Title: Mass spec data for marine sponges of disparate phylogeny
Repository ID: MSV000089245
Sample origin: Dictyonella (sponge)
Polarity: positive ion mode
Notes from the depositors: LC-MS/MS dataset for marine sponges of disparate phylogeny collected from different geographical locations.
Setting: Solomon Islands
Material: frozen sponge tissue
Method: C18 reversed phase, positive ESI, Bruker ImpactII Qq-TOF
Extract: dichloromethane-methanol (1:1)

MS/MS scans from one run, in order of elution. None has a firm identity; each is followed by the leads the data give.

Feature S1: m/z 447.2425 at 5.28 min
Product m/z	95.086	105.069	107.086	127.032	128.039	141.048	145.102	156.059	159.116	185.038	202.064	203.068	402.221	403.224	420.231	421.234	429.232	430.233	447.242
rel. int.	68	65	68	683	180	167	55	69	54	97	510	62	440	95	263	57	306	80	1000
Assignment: Neutral losses: H2O to 429.232, HCN to 420.231, CH3NO to 402.221. Small ions: 159.116 C12H15+, 145.102 C11H13+, 107.086 C8H11+, 105.069 C8H9+, 95.086 C7H11+. Ranked ion formulas (unconfirmed): C23H35N4O3S+ 0.09. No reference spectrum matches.

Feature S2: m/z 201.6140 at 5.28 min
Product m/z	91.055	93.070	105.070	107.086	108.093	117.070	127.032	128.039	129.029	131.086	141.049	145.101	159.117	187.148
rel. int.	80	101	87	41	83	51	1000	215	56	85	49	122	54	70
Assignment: No formula scored well. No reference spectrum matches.

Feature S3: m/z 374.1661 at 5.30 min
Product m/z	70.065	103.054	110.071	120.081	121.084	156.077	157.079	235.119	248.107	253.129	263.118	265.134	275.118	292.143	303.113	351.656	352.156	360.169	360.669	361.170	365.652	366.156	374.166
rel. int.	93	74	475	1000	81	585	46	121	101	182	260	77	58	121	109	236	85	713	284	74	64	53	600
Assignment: Small ions: 120.081 C8H10N+, 103.054 C8H7+, 70.065 C4H8N+. No formula scored well. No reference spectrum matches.

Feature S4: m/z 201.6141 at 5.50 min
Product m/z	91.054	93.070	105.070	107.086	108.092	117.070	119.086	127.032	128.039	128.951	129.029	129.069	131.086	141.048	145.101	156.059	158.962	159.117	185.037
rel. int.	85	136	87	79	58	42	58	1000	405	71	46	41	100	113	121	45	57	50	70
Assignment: No formula scored well. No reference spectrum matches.

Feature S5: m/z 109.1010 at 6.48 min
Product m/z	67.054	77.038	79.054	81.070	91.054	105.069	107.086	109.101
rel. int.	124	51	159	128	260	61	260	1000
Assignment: Composition C8H13+; not identified further.

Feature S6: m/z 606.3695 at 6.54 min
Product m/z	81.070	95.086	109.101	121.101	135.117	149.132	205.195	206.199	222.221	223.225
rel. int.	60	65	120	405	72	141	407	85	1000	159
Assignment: Small ions: 149.132 C11H17+, 135.117 C10H15+, 109.101 C8H13+, 95.086 C7H11+, 81.070 C6H9+. No formula scored well. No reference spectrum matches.

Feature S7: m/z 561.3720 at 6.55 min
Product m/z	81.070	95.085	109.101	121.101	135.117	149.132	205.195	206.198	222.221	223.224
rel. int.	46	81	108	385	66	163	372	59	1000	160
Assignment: Small ions: 149.132 C11H17+, 135.117 C10H15+, 109.101 C8H13+, 95.085 C7H11+. Ranked ion formulas (unconfirmed): C28H53N2O9+ 0.35. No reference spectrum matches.

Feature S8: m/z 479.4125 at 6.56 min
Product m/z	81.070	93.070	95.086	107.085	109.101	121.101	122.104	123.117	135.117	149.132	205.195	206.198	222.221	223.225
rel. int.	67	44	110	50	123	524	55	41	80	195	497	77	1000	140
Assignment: Small ions: 149.132 C11H17+, 135.117 C10H15+, 109.101 C8H13+, 95.086 C7H11+, 81.070 C6H9+. No formula scored well. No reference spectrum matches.

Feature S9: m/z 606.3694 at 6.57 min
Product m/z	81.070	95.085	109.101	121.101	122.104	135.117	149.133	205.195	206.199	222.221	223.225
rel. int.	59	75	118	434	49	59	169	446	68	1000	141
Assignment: Small ions: 149.133 C11H17+, 135.117 C10H15+, 109.101 C8H13+, 95.085 C7H11+, 81.070 C6H9+. No formula scored well. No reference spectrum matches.

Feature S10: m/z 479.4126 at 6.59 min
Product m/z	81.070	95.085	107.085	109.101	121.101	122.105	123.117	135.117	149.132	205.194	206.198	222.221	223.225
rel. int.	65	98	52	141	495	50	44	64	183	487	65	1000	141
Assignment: Small ions: 149.132 C11H17+, 135.117 C10H15+, 109.101 C8H13+, 107.085 C8H11+, 95.085 C7H11+, 81.070 C6H9+. No formula scored well. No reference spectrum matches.

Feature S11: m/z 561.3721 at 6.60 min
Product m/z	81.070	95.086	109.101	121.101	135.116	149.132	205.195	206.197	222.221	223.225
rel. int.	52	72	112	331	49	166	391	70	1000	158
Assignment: Small ions: 149.132 C11H17+, 109.101 C8H13+, 95.086 C7H11+, 81.070 C6H9+. Ranked ion formulas (unconfirmed): C28H53N2O9+ 0.26. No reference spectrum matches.

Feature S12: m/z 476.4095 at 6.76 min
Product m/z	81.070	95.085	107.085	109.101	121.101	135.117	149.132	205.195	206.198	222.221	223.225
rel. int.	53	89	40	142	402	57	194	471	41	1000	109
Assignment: Ion formula probably C30H54NO3+. This spectrum alone may not be enough to confirm it.
Peak assignments: m/z 81.070 C6H9+; m/z 95.085 C7H11+; m/z 107.085 C8H11+; m/z 109.101 C8H13+; m/z 135.117 C10H15+; m/z 149.132 C11H17+; m/z 205.195 C15H25+; m/z 222.221 C15H28N+

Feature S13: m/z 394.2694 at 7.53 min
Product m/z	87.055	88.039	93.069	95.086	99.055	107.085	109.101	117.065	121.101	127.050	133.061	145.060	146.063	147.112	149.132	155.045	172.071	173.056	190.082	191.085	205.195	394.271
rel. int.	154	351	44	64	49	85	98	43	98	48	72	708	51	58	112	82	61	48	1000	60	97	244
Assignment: Small ions: 149.132 C11H17+, 147.112 C6H15N2O2+, 145.060 C5H9N2O3+, 109.101 C8H13+, 107.085 C8H11+, 95.086 C7H11+, 88.039 C3H6NO2+, 87.055 C3H7N2O+. Ranked ion formulas (unconfirmed): C21H36N3O4+ 0.49. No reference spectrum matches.

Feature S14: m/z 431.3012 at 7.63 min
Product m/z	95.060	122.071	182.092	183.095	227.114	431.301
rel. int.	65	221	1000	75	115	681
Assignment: Small ions: 95.060 C5H7N2+. Ranked ion formulas (unconfirmed): C24H39N4O3+ 0.19. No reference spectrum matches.

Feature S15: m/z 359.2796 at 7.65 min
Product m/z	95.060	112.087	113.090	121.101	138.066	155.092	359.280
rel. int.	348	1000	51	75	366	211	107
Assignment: Ranked ion formulas (unconfirmed): C21H35N4O+ 0.56. The first would be C21H34N4O as [M+H]+. Under C21H35N4O+: main product ions: 155.092 C6H11N4O+, 138.066 C6H8N3O+, 112.087 C5H10N3+, 95.060 C5H7N2+. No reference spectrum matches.

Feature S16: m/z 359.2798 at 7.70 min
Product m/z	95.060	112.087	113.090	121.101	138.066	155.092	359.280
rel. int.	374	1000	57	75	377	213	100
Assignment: Ranked ion formulas (unconfirmed): C21H35N4O+ 0.56. The first would be C21H34N4O as [M+H]+. Under C21H35N4O+: fragments: 155.092 C6H11N4O+, 138.066 C6H8N3O+, 112.087 C5H10N3+, 95.060 C5H7N2+. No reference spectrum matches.

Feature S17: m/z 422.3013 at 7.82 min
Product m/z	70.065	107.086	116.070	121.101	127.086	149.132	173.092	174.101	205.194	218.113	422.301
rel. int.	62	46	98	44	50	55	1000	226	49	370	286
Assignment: Small ions: 149.132 C11H17+, 116.070 C5H10NO2+, 70.065 C4H8N+. Ranked ion formulas (unconfirmed): C23H40N3O4+ 0.42. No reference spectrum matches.

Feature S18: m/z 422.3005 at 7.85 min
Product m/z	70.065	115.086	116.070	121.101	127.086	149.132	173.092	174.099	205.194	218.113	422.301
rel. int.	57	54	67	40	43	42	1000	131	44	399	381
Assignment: Ranked ion formulas (unconfirmed): C23H40N3O4+ 0.70. The first would be C23H39N3O4 as [M+H]+. Under C23H40N3O4+: peaks explained: 218.113 C8H16N3O4+, 205.194 C15H25+, 173.092 C7H13N2O3+, 149.132 C11H17+, 127.086 C6H11N2O+, 116.070 C5H10NO2+, 115.086 C5H11N2O+, 70.065 C4H8N+. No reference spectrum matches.

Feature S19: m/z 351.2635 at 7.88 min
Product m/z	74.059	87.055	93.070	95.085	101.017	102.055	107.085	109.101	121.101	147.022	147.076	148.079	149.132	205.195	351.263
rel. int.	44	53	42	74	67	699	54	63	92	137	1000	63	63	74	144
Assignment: C20H35N2O3+; most likely C20H34N2O3 as [M+H]+. No structure assigned.
Peak assignments: m/z 74.059 C3H8NO+; m/z 87.055 C3H7N2O+; m/z 93.070 C7H9+; m/z 95.085 C7H11+; m/z 102.055 C4H8NO2+; m/z 107.085 C8H11+; m/z 109.101 C8H13+; m/z 147.076 C5H11N2O3+; m/z 149.132 C11H17+; m/z 205.195 C15H25+; m/z 351.263 precursor
